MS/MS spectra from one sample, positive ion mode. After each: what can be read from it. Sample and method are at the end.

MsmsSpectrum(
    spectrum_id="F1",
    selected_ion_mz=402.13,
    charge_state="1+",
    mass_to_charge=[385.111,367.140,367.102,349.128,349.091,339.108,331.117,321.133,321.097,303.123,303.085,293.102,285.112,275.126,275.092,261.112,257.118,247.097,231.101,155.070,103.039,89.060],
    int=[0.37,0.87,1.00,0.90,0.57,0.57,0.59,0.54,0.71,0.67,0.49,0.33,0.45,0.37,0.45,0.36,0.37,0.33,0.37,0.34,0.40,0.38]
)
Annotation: By mass alone: 103.039 C4H7O3+, 89.060 C4H9O2+. It comes off at 3.4 min.

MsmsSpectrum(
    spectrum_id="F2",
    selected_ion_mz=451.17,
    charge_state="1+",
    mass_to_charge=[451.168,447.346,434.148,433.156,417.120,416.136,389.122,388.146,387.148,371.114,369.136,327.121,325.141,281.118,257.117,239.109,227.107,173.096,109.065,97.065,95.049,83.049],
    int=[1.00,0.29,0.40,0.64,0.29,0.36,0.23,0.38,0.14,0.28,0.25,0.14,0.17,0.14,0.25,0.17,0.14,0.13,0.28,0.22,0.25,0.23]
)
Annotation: By mass alone: 83.049 C5H7O+. It comes off at 3.5 min.

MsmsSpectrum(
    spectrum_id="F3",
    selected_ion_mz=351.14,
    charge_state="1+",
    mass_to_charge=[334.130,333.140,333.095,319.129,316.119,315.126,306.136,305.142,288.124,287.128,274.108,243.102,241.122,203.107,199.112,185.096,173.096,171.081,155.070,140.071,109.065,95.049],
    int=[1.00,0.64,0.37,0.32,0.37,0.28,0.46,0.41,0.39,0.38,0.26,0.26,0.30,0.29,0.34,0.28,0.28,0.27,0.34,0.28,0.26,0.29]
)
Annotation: By mass alone: 140.071 C7H10NO2+, 95.049 C6H7O+. It comes off at 3.5 min.

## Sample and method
Source given for the study: environmental samples
Instrument: Q Exactive
Preparation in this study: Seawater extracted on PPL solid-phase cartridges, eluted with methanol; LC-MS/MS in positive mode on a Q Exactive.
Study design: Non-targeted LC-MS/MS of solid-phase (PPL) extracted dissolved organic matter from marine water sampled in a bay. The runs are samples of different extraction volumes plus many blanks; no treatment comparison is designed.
Method: positive mode
Material: seawater dissolved organic matter
Extract: PPL solid-phase extraction
Study: Marine DOM Hawaii K-Bay Survey
Keywords: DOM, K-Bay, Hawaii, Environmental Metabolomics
